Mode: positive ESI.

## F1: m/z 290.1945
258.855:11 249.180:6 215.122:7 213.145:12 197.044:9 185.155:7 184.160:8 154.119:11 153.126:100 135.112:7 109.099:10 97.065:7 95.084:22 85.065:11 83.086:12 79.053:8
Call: Tentative composition C14H28NO5+. This ion alone may not settle the call. RT = 279 s

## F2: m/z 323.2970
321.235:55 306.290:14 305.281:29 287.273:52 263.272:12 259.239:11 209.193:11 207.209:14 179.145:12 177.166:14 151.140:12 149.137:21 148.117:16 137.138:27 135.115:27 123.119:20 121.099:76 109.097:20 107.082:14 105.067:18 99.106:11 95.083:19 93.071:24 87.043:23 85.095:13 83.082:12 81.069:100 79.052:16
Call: By mass alone: 87.043 C4H7O2+. No confident formula. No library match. RT = 404 s

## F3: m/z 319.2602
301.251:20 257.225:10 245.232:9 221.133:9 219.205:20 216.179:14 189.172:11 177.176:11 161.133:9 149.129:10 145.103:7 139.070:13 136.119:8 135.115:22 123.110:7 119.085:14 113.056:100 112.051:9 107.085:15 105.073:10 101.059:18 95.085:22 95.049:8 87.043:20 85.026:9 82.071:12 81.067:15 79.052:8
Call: Tentatively the lipid FA 19:1 (C19H36O2, [M+Na]+). RT = 430 s.
Peak formulas, by exact mass: 85.026 C2H6NaO2+; 87.043 C4H7O2+; 95.049 C6H7O+; 95.085 C7H11+; 101.059 C5H9O2+; 107.085 C8H11+; 113.056 C4H10NaO2+; 119.085 C9H11+; 161.133 C12H17+; 301.251 C19H34NaO+

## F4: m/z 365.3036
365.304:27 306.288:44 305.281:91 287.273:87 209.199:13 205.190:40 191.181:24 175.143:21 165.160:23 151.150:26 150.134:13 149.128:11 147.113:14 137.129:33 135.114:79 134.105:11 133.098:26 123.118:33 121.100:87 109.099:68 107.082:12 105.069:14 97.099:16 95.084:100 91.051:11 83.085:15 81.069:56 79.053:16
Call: Composition C23H41O3+; not identified further. A better scan would help confirm this. Some main peaks are unassigned, so the spectrum may be mixed. RT = 437 s

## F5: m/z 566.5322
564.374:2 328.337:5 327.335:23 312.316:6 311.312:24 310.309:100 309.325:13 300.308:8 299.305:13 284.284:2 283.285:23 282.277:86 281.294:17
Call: Candidate ion formulas, none certain: C39H68NO+ 0.26. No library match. RT = 555 s

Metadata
Organism or sample type: Homo sapiens
MS platform: maXis
Study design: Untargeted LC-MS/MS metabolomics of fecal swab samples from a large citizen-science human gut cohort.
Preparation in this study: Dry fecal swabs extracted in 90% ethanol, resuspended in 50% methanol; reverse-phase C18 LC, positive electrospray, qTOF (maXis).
Clinical group: healthy
Extract: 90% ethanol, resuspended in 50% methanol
Material: feces
Study: AmericanGut3K dataset
MassIVE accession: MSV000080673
